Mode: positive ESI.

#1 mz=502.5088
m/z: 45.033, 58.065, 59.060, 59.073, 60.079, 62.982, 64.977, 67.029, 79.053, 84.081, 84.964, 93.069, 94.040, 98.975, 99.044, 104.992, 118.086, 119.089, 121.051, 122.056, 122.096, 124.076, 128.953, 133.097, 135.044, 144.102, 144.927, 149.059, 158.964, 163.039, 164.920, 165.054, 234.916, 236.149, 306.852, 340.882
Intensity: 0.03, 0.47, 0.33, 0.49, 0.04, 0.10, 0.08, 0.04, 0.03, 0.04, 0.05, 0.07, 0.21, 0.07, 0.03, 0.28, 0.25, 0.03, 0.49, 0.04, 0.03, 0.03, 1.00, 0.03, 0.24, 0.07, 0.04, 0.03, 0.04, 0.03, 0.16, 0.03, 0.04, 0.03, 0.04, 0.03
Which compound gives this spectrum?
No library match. No confident formula. Small ions: 144.102 C7H14NO2+, 121.051 C5H5N4+, 118.086 C5H12NO2+, 59.060 C2H7N2+, 58.065 C3H8N+. RT 95 s.

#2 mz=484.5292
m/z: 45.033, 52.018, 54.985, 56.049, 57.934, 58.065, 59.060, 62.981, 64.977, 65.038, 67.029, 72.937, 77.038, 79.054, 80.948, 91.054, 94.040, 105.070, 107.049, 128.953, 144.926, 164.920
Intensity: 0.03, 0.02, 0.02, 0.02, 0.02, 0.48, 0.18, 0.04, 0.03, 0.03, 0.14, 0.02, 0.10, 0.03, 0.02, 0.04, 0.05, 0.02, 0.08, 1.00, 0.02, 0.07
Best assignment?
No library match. No confident formula. Small ions: 107.049 C7H7O+, 77.038 C6H5+, 59.060 C2H7N2+, 58.065 C3H8N+. RT 98 s.

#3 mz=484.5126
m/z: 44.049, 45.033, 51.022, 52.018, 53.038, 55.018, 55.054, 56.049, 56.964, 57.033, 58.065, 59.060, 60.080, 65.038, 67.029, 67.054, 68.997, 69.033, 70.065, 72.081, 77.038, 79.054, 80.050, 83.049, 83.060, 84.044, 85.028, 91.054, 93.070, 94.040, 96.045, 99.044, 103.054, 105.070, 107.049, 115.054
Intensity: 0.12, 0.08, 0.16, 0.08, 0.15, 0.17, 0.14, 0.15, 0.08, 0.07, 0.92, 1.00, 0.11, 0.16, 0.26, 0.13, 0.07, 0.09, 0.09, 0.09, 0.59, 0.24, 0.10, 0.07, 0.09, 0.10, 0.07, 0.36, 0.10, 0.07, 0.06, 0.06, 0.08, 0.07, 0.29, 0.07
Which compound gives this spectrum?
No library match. No confident formula. Small ions: 115.054 C9H7+, 107.049 C7H7O+, 105.070 C8H9+, 103.054 C8H7+, 99.044 C5H7O2+, 96.045 C5H6NO+, 94.040 C4H4N3+, 93.070 C7H9+, 91.054 C7H7+, 85.028 C4H5O2+, 84.044 C4H6NO+, 83.049 C5H7O+, 80.050 C5H6N+, 79.054 C6H7+, 77.038 C6H5+, 72.081 C4H10N+, 70.065 C4H8N+, 69.033 C4H5O+, 67.029 C3H3N2+, 65.038 C5H5+, 60.080 C3H10N+, 59.060 C2H7N2+, 58.065 C3H8N+, 57.033 C3H5O+, 55.018 C3H3O+, 52.018 C3H2N+. Commonly read as 91.054 (benzyl or tropylium), though other structures fit. RT 61 s.

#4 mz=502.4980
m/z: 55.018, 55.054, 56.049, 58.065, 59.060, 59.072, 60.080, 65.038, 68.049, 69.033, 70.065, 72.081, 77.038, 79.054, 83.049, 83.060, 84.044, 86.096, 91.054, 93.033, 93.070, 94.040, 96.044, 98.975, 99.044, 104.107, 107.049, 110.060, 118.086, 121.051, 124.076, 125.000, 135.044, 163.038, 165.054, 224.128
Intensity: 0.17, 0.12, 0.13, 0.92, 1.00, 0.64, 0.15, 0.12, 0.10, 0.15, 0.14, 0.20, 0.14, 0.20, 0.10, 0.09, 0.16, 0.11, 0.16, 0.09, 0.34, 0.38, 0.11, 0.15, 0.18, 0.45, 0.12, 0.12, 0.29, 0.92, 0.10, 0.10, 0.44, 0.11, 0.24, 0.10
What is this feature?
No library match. No confident formula. Small ions: 124.076 C7H10NO+, 121.051 C5H5N4+, 118.086 C5H12NO2+, 110.060 C6H8NO+, 107.049 C7H7O+, 104.107 C5H14NO+, 99.044 C5H7O2+, 96.044 C5H6NO+, 94.040 C4H4N3+, 93.070 C7H9+, 91.054 C7H7+, 86.096 C5H12N+, 84.044 C4H6NO+, 77.038 C6H5+, 72.081 C4H10N+, 70.065 C4H8N+, 69.033 C4H5O+, 68.049 C4H6N+, 65.038 C5H5+, 59.060 C2H7N2+, 58.065 C3H8N+, 55.054 C4H7+, 55.018 C3H3O+. Commonly read as 104.107 (choline), 91.054 (benzyl or tropylium), 84.044 (glutamate or glutamine fragment), though other structures fit. RT 61 s.

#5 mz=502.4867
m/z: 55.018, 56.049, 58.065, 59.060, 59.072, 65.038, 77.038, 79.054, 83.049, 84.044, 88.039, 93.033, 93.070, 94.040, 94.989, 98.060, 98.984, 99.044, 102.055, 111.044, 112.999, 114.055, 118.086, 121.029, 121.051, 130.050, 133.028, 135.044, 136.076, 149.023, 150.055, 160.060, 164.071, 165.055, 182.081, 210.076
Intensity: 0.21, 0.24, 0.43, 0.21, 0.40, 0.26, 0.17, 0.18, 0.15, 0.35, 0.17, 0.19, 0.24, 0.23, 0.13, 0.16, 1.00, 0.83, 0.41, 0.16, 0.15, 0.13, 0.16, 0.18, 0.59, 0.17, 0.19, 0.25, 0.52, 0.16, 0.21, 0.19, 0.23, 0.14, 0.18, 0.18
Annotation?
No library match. No confident formula. Small ions: 149.023 C8H5O3+, 136.076 C8H10NO+, 130.050 C5H8NO3+, 121.051 C5H5N4+, 118.086 C5H12NO2+, 114.055 C5H8NO2+, 111.044 C6H7O2+, 102.055 C4H8NO2+, 99.044 C5H7O2+, 98.060 C5H8NO+, 94.040 C4H4N3+, 93.070 C7H9+, 93.033 C6H5O+, 88.039 C3H6NO2+, 84.044 C4H6NO+, 83.049 C5H7O+, 79.054 C6H7+, 65.038 C5H5+, 59.060 C2H7N2+, 58.065 C3H8N+, 55.018 C3H3O+. Commonly read as 149.023 (phthalate), 136.076 (tyrosine immonium), 84.044 (glutamate or glutamine fragment), though other structures fit. RT 47 s.

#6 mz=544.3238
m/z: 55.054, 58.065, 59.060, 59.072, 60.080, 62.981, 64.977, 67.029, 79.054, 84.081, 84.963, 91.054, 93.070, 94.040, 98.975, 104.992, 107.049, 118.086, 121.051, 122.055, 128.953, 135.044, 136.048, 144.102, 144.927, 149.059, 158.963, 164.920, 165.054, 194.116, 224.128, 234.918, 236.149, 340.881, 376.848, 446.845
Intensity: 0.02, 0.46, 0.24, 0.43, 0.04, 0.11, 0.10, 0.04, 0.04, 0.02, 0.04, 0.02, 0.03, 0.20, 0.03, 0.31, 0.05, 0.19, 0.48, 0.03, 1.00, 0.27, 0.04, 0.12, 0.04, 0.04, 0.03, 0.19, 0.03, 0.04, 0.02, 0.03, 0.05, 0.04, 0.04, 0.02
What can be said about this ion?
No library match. No confident formula. Small ions: 144.102 C7H14NO2+, 121.051 C5H5N4+, 118.086 C5H12NO2+, 107.049 C7H7O+, 94.040 C4H4N3+, 59.060 C2H7N2+, 58.065 C3H8N+. RT 92 s.

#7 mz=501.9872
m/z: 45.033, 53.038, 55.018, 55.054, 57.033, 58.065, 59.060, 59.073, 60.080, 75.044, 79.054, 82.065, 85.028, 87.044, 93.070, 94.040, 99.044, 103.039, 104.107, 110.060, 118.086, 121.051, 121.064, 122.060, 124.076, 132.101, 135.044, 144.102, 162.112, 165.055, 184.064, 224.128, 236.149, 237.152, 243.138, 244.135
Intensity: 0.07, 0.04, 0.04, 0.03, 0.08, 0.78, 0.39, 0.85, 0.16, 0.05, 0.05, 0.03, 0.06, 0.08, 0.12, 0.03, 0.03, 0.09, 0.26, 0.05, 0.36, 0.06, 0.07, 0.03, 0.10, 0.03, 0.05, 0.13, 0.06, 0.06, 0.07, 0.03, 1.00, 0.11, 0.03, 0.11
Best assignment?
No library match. No confident formula. Small ions: 144.102 C7H14NO2+, 124.076 C7H10NO+, 121.051 C5H5N4+, 118.086 C5H12NO2+, 104.107 C5H14NO+, 103.039 C4H7O3+, 93.070 C7H9+, 87.044 C4H7O2+, 85.028 C4H5O2+, 79.054 C6H7+, 59.060 C2H7N2+, 58.065 C3H8N+, 57.033 C3H5O+. Commonly read as 104.107 (choline), though other structures fit. RT 66 s.

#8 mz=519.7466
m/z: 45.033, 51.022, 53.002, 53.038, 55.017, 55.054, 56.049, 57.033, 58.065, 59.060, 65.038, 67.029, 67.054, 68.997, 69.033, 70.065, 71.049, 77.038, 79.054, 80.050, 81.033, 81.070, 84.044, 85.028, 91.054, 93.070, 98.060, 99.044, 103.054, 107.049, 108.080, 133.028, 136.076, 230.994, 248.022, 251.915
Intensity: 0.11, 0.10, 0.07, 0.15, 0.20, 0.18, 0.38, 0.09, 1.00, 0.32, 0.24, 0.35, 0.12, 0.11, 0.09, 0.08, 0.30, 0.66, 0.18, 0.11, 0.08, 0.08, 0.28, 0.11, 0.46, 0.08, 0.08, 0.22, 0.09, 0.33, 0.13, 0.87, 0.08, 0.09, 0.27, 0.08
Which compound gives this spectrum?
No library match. No confident formula. Small ions: 136.076 C8H10NO+, 108.080 C7H10N+, 107.049 C7H7O+, 99.044 C5H7O2+, 98.060 C5H8NO+, 93.070 C7H9+, 91.054 C7H7+, 84.044 C4H6NO+, 81.070 C6H9+, 81.033 C5H5O+, 80.050 C5H6N+, 79.054 C6H7+, 77.038 C6H5+, 71.049 C4H7O+, 70.065 C4H8N+, 69.033 C4H5O+, 65.038 C5H5+, 59.060 C2H7N2+, 58.065 C3H8N+, 57.033 C3H5O+, 55.017 C3H3O+. Commonly read as 91.054 (benzyl or tropylium), 84.044 (glutamate or glutamine fragment), though other structures fit. RT 45 s.

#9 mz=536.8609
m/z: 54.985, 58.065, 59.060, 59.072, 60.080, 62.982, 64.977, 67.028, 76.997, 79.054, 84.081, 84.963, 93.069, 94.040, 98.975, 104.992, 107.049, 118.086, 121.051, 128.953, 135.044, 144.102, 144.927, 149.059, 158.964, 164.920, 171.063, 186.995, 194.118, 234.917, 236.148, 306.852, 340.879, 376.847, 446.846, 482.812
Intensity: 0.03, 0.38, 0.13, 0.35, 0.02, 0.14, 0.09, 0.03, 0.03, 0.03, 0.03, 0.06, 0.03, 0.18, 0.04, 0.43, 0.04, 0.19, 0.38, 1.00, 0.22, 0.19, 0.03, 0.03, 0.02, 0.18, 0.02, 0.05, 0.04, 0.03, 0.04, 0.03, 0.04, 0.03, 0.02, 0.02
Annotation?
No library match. No confident formula. Small ions: 144.102 C7H14NO2+, 121.051 C5H5N4+, 118.086 C5H12NO2+, 94.040 C4H4N3+, 59.060 C2H7N2+, 58.065 C3H8N+. RT 89 s.

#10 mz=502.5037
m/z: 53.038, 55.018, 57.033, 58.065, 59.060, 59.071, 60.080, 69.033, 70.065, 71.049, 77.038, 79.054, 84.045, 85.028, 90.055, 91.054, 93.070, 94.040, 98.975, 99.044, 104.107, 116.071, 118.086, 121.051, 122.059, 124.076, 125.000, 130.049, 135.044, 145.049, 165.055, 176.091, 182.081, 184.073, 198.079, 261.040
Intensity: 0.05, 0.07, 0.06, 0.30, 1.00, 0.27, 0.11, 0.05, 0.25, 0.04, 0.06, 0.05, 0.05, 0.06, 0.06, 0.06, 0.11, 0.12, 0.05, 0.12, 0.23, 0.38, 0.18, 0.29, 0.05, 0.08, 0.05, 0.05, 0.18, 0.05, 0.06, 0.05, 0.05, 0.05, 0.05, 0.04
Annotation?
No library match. No confident formula. Small ions: 124.076 C7H10NO+, 121.051 C5H5N4+, 118.086 C5H12NO2+, 116.071 C5H10NO2+, 104.107 C5H14NO+, 99.044 C5H7O2+, 94.040 C4H4N3+, 93.070 C7H9+, 91.054 C7H7+, 90.055 C3H8NO2+, 85.028 C4H5O2+, 79.054 C6H7+, 77.038 C6H5+, 70.065 C4H8N+, 59.060 C2H7N2+, 58.065 C3H8N+, 55.018 C3H3O+. Commonly read as 104.107 (choline), 70.065 (proline immonium), though other structures fit. RT 64 s.

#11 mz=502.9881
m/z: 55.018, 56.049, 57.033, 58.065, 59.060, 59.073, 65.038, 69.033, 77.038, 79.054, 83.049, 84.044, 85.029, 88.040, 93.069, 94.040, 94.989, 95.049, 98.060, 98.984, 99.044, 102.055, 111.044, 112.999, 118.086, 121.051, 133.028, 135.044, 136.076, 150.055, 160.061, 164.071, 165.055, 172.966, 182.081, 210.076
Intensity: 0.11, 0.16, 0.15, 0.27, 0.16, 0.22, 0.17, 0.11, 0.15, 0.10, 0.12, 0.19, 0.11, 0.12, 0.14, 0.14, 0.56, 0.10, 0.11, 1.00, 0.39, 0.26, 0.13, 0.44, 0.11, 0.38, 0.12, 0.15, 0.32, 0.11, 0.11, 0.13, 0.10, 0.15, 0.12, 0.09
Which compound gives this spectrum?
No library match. No confident formula. Small ions: 160.061 C6H10NO4+, 150.055 C8H8NO2+, 136.076 C8H10NO+, 121.051 C5H5N4+, 118.086 C5H12NO2+, 111.044 C6H7O2+, 102.055 C4H8NO2+, 99.044 C5H7O2+, 98.060 C5H8NO+, 95.049 C6H7O+, 94.040 C4H4N3+, 88.040 C3H6NO2+, 85.029 C4H5O2+, 84.044 C4H6NO+, 83.049 C5H7O+, 69.033 C4H5O+, 65.038 C5H5+, 59.060 C2H7N2+, 58.065 C3H8N+, 57.033 C3H5O+, 55.018 C3H3O+. Commonly read as 136.076 (tyrosine immonium), 84.044 (glutamate or glutamine fragment), though other structures fit. RT 48 s.

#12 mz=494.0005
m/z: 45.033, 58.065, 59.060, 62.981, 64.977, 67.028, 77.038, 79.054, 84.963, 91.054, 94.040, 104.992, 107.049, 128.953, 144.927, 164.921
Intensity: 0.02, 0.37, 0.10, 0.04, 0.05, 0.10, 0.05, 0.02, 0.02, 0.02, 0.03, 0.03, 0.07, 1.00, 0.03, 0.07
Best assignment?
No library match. No confident formula. Small ions: 107.049 C7H7O+, 77.038 C6H5+, 59.060 C2H7N2+, 58.065 C3H8N+. RT 91 s.

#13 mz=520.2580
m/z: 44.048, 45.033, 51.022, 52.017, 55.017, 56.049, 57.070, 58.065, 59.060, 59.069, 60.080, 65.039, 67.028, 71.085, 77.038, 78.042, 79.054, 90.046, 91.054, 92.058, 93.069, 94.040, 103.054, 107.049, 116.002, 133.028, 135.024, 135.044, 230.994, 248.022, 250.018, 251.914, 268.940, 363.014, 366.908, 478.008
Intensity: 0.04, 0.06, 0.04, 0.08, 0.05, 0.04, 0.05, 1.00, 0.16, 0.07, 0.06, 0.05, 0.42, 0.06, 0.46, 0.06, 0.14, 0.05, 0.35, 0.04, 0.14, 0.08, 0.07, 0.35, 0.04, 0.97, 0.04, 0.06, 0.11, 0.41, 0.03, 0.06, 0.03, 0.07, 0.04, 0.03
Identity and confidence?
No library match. No confident formula. Small ions: 107.049 C7H7O+, 103.054 C8H7+, 94.040 C4H4N3+, 91.054 C7H7+, 77.038 C6H5+, 71.085 C5H11+, 65.039 C5H5+, 59.060 C2H7N2+, 58.065 C3H8N+, 57.070 C4H9+, 45.033 C2H5O+. Commonly read as 91.054 (benzyl or tropylium), though other structures fit. RT 42 s.

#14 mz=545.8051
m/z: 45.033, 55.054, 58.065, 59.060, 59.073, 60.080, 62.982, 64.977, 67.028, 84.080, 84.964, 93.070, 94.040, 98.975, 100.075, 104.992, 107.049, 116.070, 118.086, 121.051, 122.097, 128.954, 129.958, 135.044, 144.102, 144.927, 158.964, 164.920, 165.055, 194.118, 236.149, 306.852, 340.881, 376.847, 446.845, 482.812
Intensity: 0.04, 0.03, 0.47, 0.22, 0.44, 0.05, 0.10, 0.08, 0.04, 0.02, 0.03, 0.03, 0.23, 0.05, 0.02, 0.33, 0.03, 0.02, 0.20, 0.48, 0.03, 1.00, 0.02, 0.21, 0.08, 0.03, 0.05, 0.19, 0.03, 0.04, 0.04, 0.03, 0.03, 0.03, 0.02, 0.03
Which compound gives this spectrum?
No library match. No confident formula. Small ions: 144.102 C7H14NO2+, 121.051 C5H5N4+, 118.086 C5H12NO2+, 94.040 C4H4N3+, 59.060 C2H7N2+, 58.065 C3H8N+. RT 93 s.

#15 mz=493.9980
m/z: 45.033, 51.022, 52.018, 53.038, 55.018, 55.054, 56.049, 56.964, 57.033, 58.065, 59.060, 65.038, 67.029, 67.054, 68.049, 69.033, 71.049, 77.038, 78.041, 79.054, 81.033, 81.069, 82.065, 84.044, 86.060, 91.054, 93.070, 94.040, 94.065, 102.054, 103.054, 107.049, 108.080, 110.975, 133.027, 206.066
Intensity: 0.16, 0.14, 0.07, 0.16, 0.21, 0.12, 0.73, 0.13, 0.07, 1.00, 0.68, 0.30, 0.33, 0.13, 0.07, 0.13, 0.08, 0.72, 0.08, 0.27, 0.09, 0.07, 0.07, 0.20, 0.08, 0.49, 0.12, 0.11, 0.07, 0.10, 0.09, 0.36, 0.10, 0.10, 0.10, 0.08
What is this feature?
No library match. No confident formula. Small ions: 107.049 C7H7O+, 103.054 C8H7+, 94.065 C6H8N+, 94.040 C4H4N3+, 93.070 C7H9+, 91.054 C7H7+, 86.060 C4H8NO+, 82.065 C5H8N+, 81.033 C5H5O+, 77.038 C6H5+, 71.049 C4H7O+, 69.033 C4H5O+, 68.049 C4H6N+, 67.054 C5H7+, 65.038 C5H5+, 59.060 C2H7N2+, 58.065 C3H8N+, 55.018 C3H3O+. Commonly read as 91.054 (benzyl or tropylium), though other structures fit. RT 52 s.

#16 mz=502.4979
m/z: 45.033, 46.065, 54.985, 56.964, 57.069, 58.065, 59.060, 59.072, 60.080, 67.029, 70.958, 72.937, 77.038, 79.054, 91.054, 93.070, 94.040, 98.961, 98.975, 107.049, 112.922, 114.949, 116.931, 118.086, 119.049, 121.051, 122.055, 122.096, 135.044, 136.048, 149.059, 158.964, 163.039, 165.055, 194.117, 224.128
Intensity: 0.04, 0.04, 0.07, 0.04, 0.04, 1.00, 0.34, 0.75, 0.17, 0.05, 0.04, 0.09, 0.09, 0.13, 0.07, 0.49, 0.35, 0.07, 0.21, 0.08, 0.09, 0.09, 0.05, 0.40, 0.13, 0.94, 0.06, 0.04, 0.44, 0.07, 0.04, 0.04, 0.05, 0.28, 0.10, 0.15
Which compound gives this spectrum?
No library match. No confident formula. Small ions: 121.051 C5H5N4+, 118.086 C5H12NO2+, 107.049 C7H7O+, 94.040 C4H4N3+, 93.070 C7H9+, 91.054 C7H7+, 67.029 C3H3N2+, 59.060 C2H7N2+, 58.065 C3H8N+. RT 37 s.

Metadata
Organism listed for the study: Water
Preparation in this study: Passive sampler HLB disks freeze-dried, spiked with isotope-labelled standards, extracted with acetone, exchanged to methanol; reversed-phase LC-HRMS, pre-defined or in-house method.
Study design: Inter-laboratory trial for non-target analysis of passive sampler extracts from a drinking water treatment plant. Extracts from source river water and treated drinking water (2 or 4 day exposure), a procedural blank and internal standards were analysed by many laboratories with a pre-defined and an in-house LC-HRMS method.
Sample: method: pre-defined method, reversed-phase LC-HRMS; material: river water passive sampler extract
